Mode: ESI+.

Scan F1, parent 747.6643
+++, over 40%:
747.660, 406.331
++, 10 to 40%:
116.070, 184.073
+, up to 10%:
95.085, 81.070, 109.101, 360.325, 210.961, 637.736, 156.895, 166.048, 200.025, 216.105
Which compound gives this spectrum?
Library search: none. Formula: undetermined. Low-mass fragments fit 116.070 C5H10NO2+, 109.101 C8H13+, 95.085 C7H11+, 81.070 C6H9+. Elutes at 542 s.

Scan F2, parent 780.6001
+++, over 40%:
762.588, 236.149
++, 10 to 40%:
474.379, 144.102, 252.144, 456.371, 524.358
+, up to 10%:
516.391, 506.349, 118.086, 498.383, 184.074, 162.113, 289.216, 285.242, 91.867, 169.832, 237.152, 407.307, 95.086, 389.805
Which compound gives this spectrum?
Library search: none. Formula: undetermined. Precursor loses H2O to 762.588. Low-mass fragments fit 144.102 C7H14NO2+. Elutes at 549 s.

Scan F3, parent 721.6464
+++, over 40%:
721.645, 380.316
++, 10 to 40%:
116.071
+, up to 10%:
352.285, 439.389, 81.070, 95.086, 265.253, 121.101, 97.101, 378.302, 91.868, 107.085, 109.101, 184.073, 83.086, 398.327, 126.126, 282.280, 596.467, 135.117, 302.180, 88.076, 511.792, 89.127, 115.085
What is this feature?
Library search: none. Tentative formulas, best first: C44H85N2O5+ (score 0.20, explains 90%). Low-mass fragments fit 121.101 C9H13+, 116.071 C5H10NO2+, 97.101 C7H13+, 95.086 C7H11+, 81.070 C6H9+. Elutes at 547 s.

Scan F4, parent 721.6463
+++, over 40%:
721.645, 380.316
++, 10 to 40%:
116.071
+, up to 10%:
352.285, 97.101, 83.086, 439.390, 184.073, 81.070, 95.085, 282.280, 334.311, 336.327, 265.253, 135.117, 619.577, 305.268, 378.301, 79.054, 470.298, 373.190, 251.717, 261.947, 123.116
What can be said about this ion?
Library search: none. Tentative formulas, best first: C44H85N2O5+ (score 0.23, explains 97%). Low-mass fragments fit 116.071 C5H10NO2+, 97.101 C7H13+, 95.085 C7H11+, 83.086 C6H11+, 81.070 C6H9+. Elutes at 563 s.

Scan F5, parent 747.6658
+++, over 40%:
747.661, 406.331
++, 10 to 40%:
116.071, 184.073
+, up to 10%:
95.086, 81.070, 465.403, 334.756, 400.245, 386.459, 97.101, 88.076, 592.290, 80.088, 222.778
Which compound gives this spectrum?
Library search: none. Formula: undetermined. Low-mass fragments fit 116.071 C5H10NO2+, 97.101 C7H13+, 95.086 C7H11+, 88.076 C4H10NO+, 81.070 C6H9+. Elutes at 548 s.

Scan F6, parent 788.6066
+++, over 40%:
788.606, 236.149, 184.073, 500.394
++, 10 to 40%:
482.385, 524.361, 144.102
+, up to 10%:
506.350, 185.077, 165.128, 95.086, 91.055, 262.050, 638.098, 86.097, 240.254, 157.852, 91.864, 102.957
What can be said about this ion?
Best ion formula, uncertain: C44H85NO8P+. The selected precursor is its M+2 isotope peak. (p = 0.81). Elutes at 553 s.

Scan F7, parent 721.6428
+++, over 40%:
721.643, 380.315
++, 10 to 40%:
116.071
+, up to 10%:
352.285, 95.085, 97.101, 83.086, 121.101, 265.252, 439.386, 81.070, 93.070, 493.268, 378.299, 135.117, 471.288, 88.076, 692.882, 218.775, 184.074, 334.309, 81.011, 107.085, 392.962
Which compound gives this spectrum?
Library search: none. Tentative formulas, best first: C44H85N2O5+ (score 0.12, explains 79%). Low-mass fragments fit 121.101 C9H13+, 116.071 C5H10NO2+, 97.101 C7H13+, 95.085 C7H11+, 93.070 C7H9+, 83.086 C6H11+, 81.070 C6H9+. Elutes at 564 s.

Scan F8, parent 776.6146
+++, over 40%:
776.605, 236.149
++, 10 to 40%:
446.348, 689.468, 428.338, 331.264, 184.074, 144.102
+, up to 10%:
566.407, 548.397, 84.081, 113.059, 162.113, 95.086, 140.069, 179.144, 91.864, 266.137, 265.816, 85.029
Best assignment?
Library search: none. Formula: undetermined. Low-mass fragments fit 162.113 C7H16NO3+, 144.102 C7H14NO2+, 95.086 C7H11+, 84.081 C5H10N+. Elutes at 559 s.

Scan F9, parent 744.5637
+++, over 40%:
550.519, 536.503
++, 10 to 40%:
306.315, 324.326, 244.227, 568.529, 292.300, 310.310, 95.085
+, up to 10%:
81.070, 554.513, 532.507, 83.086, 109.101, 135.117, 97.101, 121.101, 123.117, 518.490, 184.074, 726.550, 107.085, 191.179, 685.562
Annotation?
Ion C41H78NO10+, likely [M+H]+ of C41H77NO10; structure open. (p = 0.92). Elutes at 555 s.
Peak assignments: 81.070 C6H9+ | 83.086 C6H11+ | 95.085 C7H11+ | 109.101 C8H13+ | 135.117 C10H15+ | 244.227 C14H30NO2+ | 292.300 C20H38N+ | 306.315 C21H40N+ | 310.310 C20H40NO+ | 324.326 C21H42NO+ | 532.507 C35H66NO2+ | 536.503 C34H66NO3+ | 550.519 C35H68NO3+ (loss of C6H10O7) | 554.513 C34H68NO4+ (loss of C7H10O6) | 568.529 C35H70NO4+ (loss of C6H8O6)
Structure candidates, most likely first: CCCCCCC=CCCCCCCCCCC(O)C(COC1OC(C(=O)O)C(O)C(O)C1O)NC(=O)C(O)CCCCCCCCCCCCC as [M+H]+ (0.09) | CCCCCCCCCCCCCCCCC(O)C(O)C(COC1OC(C(=O)O)C(O)C(O)C1O)NC(=O)C(O)CCCCCCCCCCCCC as [M+H-H2O]+ (in silico) (0.09) | CCCCCCCCCCCCC(O)C(=O)NC(COC1OC(C(=O)O)C(O)C(O)C1O)C(O)CCCCCCCCCC1CC1CCCCCC as [M+H]+ (0.09) | not listed (0.73)

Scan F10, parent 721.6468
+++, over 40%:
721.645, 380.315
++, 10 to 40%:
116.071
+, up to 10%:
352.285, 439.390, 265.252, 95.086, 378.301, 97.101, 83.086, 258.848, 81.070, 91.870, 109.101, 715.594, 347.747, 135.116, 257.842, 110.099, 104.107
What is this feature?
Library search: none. Tentative formulas, best first: C44H85N2O5+ (score 0.23, explains 80%). Low-mass fragments fit 116.071 C5H10NO2+, 97.101 C7H13+, 95.086 C7H11+, 83.086 C6H11+. Elutes at 557 s.

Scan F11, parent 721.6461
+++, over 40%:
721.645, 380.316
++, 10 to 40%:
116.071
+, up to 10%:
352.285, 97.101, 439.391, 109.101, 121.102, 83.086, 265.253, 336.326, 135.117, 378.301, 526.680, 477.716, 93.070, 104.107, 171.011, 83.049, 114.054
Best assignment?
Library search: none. Tentative formulas, best first: C44H85N2O5+ (score 0.37, explains 90%). Low-mass fragments fit 135.117 C10H15+, 121.102 C9H13+, 116.071 C5H10NO2+, 109.101 C8H13+, 97.101 C7H13+, 83.086 C6H11+. Elutes at 552 s.

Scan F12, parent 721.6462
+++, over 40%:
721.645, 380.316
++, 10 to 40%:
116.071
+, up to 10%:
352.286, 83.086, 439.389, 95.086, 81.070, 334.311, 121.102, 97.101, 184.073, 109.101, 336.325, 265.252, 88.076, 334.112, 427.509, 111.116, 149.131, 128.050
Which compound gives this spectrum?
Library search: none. Tentative formulas, best first: C44H85N2O5+ (score 0.21, explains 91%). Low-mass fragments fit 121.102 C9H13+, 116.071 C5H10NO2+, 95.086 C7H11+, 83.086 C6H11+, 81.070 C6H9+. Elutes at 541 s.

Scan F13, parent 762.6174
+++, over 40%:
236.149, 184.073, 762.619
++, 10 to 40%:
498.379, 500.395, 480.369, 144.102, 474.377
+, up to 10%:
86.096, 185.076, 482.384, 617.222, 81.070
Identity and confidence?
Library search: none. Formula: undetermined. Low-mass fragments fit 86.096 C5H12N+, 81.070 C6H9+. Elutes at 557 s.

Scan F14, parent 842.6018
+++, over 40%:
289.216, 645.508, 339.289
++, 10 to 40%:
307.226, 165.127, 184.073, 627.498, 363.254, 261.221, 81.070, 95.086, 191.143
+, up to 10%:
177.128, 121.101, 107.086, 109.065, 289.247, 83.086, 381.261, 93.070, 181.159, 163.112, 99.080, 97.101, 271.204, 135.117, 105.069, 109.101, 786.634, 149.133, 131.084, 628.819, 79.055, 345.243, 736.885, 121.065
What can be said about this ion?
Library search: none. Formula: undetermined. Low-mass fragments fit 165.127 C11H17O+, 121.101 C9H13+, 109.065 C7H9O+, 107.086 C8H11+, 95.086 C7H11+, 93.070 C7H9+, 83.086 C6H11+, 81.070 C6H9+. Elutes at 552 s.

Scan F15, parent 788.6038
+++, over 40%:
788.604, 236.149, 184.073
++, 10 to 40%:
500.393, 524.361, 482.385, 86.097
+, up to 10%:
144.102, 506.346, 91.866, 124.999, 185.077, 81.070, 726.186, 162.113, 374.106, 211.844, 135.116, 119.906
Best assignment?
Best ion formula, uncertain: C44H85NO8P+. The selected precursor is its M+2 isotope peak. (p = 0.65). Elutes at 550 s.

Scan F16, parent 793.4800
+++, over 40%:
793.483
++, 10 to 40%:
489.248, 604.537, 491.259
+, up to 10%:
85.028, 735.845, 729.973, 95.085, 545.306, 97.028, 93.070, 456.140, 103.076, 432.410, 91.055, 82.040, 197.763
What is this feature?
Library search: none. Formula: undetermined. Low-mass fragments fit 103.076 C5H11O2+, 95.085 C7H11+, 93.070 C7H9+, 91.055 C7H7+, 85.028 C4H5O2+. Elutes at 546 s.

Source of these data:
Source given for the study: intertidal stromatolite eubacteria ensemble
Acquired on: Q Exactive
Preparation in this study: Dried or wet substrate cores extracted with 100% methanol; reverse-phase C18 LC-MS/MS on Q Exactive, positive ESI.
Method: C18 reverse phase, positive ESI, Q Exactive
Extract: methanol (100%)
Core depth: middle
Material: stromatolite substrate core
Time: day 1
Setting: Middle of pool
Title: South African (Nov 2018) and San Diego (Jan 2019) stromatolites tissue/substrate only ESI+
